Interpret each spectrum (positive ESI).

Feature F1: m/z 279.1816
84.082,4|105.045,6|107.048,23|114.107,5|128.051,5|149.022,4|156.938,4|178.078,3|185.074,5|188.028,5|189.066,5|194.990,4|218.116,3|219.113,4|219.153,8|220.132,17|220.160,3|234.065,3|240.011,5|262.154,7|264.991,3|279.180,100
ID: Main product ions: 262.154 C14H20N3O2+, 105.045 C6H5N2+. Best ion formula, uncertain: C14H23N4O2+. Estimated probability 0.66. RT = 70 s.
Chance of each structure for C14H22N4O2 [M+H]+: N=C(N)NCCCCNC(=O)CCc1ccc(O)cc1 (in silico): 0.08; Cc1ccc(OCC(=O)NCCCCNC(=N)N)cc1 (in silico): 0.05; something else: 0.87

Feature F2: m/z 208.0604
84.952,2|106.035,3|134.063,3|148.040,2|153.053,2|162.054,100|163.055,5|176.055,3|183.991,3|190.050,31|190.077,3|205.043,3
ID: Ion C10H10NO4+, likely [M+H]+ of C10H9NO4; structure open. This scan alone may not settle the call. Estimated probability 0.92. RT = 93 s

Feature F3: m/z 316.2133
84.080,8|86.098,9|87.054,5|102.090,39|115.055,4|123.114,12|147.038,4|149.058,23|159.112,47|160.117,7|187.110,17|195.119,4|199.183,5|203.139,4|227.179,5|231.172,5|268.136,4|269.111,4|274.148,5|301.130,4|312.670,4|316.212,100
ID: Best ion formula, uncertain: C16H30NO5+. This scan alone may not settle the call. RT = 131 s

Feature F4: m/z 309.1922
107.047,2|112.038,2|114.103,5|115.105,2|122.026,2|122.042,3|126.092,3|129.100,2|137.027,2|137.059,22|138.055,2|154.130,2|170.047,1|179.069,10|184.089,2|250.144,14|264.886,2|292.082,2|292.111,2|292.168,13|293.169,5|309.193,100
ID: Assigned ions: 250.144 C14H20NO3+, 114.103 C5H12N3+. Best ion formula, uncertain: C15H25N4O3+. Estimated probability 0.56. RT = 98 s

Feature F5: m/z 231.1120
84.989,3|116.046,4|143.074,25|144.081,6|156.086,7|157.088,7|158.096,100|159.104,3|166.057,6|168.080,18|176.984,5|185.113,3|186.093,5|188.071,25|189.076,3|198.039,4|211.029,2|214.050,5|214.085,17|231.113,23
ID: Fragments: 188.071 C11H10NO2+, 168.080 C12H10N+, 158.096 C11H12N+. Likely Tetrahydroharman-3-carboxylic acid, CC1NC(C(=O)O)Cc2c1[nH]c1ccccc21 (C13H14N2O2, [M+H]+). Likely class: Harmala alkaloids. Estimated probability 0.83. RT = 108 s.
Chance of each structure for C13H14N2O2 [M+H]+: Tetrahydroharman-3-carboxylic acid, CC1NC(C(=O)O)Cc2c1[nH]c1ccccc21: 0.83; something else: 0.17

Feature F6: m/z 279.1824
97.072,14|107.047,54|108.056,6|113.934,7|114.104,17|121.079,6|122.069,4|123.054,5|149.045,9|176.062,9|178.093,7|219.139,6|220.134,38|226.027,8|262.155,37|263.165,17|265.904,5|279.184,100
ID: Candidate ion formulas, none certain: C14H23N4O2+ (score 0.75, explains 57%). The first would be C14H22N4O2 as [M+H]+. Under C14H23N4O2+: assigned ions: 262.155 C14H20N3O2+, 220.134 C13H18NO2+, 149.045 C6H5N4O+. Mass differences fit NH3 to 262.155. RT = 67 s

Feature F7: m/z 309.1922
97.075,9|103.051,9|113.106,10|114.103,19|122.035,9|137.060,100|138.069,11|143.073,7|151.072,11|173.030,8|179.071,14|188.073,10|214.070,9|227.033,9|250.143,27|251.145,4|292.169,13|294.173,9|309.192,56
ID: Fragment formulas: 250.143 C14H20NO3+, 179.071 C10H11O3+, 137.060 C8H9O2+, 114.103 C5H12N3+. Ion C15H25N4O3+, likely [M+H]+ of C15H24N4O3; structure open. Estimated probability 0.77. RT = 99 s.
Chance of each structure for C15H24N4O3 [M+H]+: COc1cc(CCC(=O)NCCCCNC(=N)N)ccc1O (in silico): 0.17; something else: 0.83

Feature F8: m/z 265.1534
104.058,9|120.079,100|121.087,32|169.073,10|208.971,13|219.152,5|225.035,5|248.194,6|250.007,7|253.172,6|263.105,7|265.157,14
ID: Ion C14H21N2O3+, likely [M+H]+ of C14H20N2O3; structure open. This scan alone may not settle the call. Estimated probability 0.82. RT = 92 s.
Chance of each structure for C14H20N2O3 [M+H]+: 2-(butylcarbamoylamino)-3-phenylpropanoic acid, CCCCNC(=O)NC(Cc1ccccc1)C(=O)O: 0.16; Phenylalanylvaline, CC(C)C(NC(=O)C(N)Cc1ccccc1)C(=O)O: 0.10; Phenamide, CC(C)(N)CC(=O)NC(Cc1ccccc1)C(=O)O: 0.03; something else: 0.71

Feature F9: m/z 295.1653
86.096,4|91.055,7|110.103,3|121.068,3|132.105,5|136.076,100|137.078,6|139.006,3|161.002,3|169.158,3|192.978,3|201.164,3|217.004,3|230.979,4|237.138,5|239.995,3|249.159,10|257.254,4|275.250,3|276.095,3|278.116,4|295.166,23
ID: Fragment formulas: 249.159 C14H21N2O2+, 136.076 C8H10NO+, 91.055 C7H7+. Tentatively H-Tyr-Leu-OH, CC(C)CC(NC(=O)C(N)Cc1ccc(O)cc1)C(=O)O or a related isomer (C15H22N2O4, [M+H]+). Likely class: Carboxylic acids and derivatives. Estimated probability 0.59. RT = 117 s

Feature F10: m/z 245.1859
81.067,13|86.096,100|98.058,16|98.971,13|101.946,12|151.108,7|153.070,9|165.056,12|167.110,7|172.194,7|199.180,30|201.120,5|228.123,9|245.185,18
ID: Assigned ions: 199.180 C11H23N2O+, 151.108 C5H15N2O3+, 86.096 C5H12N+. Ion C12H25N2O3+, likely [M+H]+ of C12H24N2O3; structure open. Likely class: Carboxylic acids and derivatives. Estimated probability 0.81. RT = 102 s.
Chance of each structure for C12H24N2O3 [M+H]+: H-Leu-Ile-OH, CCC(C)C(NC(=O)C(N)CC(C)C)C(=O)O: 0.10; Leucylleucine, CC(C)CC(N)C(=O)NC(CC(C)C)C(=O)O: 0.09; H-Ile-Leu-OH, CCC(C)C(N)C(=O)NC(CC(C)C)C(=O)O: 0.04; Isoleucylisoleucine, CCC(C)C(N)C(=O)NC(C(=O)O)C(C)CC: 0.03; something else: 0.74

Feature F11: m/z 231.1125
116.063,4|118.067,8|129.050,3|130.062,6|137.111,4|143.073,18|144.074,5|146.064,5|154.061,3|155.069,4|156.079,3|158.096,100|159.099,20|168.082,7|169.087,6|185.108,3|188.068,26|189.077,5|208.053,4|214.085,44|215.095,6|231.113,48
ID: Likely Tetrahydroharman-3-carboxylic acid, CC1NC(C(=O)O)Cc2c1[nH]c1ccccc21 (C13H14N2O2, [M+H]+). Likely class: Harmala alkaloids. This scan alone may not settle the call. Estimated probability 0.80. RT = 107 s.
Chance of each structure for C13H14N2O2 [M+H]+: Tetrahydroharman-3-carboxylic acid, CC1NC(C(=O)O)Cc2c1[nH]c1ccccc21: 0.80; something else: 0.20

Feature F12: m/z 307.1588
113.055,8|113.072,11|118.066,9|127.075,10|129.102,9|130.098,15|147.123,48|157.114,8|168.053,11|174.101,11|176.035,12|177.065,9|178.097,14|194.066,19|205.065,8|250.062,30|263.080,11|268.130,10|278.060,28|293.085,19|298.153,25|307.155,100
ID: Fragments with one fitting formula: 147.123 C5H15N4O+. RT = 137 s

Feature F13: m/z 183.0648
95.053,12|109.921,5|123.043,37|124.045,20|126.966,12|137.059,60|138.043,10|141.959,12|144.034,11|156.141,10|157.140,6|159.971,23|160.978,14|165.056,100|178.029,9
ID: Composition C9H11O4+; not identified further. This scan alone may not settle the call. RT = 66 s

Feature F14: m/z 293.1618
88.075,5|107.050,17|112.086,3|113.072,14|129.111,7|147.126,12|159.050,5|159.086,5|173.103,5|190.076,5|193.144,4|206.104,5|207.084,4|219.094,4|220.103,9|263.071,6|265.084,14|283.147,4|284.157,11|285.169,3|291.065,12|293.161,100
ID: Fragments with one fitting formula: 113.072 C5H9N2O+, 107.050 C7H7O+, 88.075 C4H10NO+. RT = 138 s

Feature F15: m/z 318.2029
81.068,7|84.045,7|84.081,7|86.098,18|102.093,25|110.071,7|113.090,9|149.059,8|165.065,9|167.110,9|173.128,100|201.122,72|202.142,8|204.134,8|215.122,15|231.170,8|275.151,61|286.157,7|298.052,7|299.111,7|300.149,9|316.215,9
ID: Ion C14H28N3O5+, likely [M+H]+ of C14H27N3O5; structure open. This scan alone may not settle the call. Estimated probability 0.76. RT = 133 s.
Chance of each structure for C14H27N3O5 [M+H]+: Ser-Ile-Val, CCC(C)C(NC(=O)C(N)CO)C(=O)NC(C(=O)O)C(C)C: 0.26; Ser-Leu-Val, CC(C)CC(NC(=O)C(N)CO)C(=O)NC(C(=O)O)C(C)C: 0.13; Leu-Ser-Val, CC(C)CC(N)C(=O)NC(CO)C(=O)NC(C(=O)O)C(C)C: 0.05; something else: 0.56

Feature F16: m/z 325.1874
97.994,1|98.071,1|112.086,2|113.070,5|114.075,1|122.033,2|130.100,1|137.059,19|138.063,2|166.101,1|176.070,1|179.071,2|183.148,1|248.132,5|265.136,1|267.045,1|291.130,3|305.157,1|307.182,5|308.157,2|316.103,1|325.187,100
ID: Assigned ions: 179.071 C10H11O3+, 137.059 C8H9O2+, 113.070 C5H9N2O+, 112.086 C5H10N3+. Ion C15H25N4O4+, likely [M+H]+ of C15H24N4O4; structure open. Estimated probability 0.77. RT = 65 s.
Chance of each structure for C15H24N4O4 [M+H]+: COc1cc(CCC(=O)NCCC(O)CNC(=N)N)ccc1O (in silico): 0.16; something else: 0.84

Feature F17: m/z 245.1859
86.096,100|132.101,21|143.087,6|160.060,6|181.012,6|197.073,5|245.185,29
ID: Fragments: 132.101 C6H14NO2+, 86.096 C5H12N+. Likely H-Ile-Leu-OH, CCC(C)C(N)C(=O)NC(CC(C)C)C(=O)O or a close isomer (C12H24N2O3, [M+H]+). Likely class: Carboxylic acids and derivatives. Estimated probability 0.72. RT = 127 s.
Chance of each structure for C12H24N2O3 [M+H]+: Leucylleucine, CC(C)CC(N)C(=O)NC(CC(C)C)C(=O)O: 0.30; H-Leu-Ile-OH, CCC(C)C(NC(=O)C(N)CC(C)C)C(=O)O: 0.05; H-Ile-Leu-OH, CCC(C)C(N)C(=O)NC(CC(C)C)C(=O)O: 0.04; Isoleucylisoleucine, CCC(C)C(N)C(=O)NC(C(=O)O)C(C)CC: 0.03; something else: 0.58

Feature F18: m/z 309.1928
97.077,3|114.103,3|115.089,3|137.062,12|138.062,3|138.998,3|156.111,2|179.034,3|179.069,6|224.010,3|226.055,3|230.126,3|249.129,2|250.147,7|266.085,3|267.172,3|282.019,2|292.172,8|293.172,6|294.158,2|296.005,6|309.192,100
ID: Best ion formula, uncertain: C15H25N4O3+. This scan alone may not settle the call. RT = 96 s

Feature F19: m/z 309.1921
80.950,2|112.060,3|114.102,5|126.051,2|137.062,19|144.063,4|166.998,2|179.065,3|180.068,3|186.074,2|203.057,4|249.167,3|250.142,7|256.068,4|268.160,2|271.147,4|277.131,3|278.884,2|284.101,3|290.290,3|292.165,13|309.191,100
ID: Best ion formula, uncertain: C15H25N4O3+. This scan alone may not settle the call. RT = 99 s

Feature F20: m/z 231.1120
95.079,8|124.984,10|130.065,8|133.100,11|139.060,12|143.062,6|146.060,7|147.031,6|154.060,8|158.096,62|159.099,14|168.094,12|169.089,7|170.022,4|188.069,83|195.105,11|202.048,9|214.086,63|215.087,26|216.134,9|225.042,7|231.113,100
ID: Fragments: 214.086 C13H12NO2+, 158.096 C11H12N+, 146.060 C9H8NO+, 133.100 C10H13+, 130.065 C9H8N+. Composition C13H15N2O2+; not identified further. RT = 109 s

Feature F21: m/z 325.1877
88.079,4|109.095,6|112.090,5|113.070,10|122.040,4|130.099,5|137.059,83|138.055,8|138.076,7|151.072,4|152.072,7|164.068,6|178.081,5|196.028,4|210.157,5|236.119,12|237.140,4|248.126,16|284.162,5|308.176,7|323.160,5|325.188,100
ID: Ion C15H25N4O4+, likely [M+H]+ of C15H24N4O4; structure open. This scan alone may not settle the call. Estimated probability 0.74. RT = 68 s.
Chance of each structure for C15H24N4O4 [M+H]+: COc1cc(CCC(=O)NCCC(O)CNC(=N)N)ccc1O (in silico): 0.12; something else: 0.88

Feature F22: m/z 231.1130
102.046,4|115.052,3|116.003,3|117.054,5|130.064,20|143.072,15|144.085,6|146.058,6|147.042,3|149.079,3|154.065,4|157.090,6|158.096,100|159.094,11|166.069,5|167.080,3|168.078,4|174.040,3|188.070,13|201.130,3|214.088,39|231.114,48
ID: Likely Tetrahydroharman-3-carboxylic acid, CC1NC(C(=O)O)Cc2c1[nH]c1ccccc21 (C13H14N2O2, [M+H]+). Likely class: Harmala alkaloids. This scan alone may not settle the call. Estimated probability 0.80. RT = 107 s.
Chance of each structure for C13H14N2O2 [M+H]+: Tetrahydroharman-3-carboxylic acid, CC1NC(C(=O)O)Cc2c1[nH]c1ccccc21: 0.80; something else: 0.20
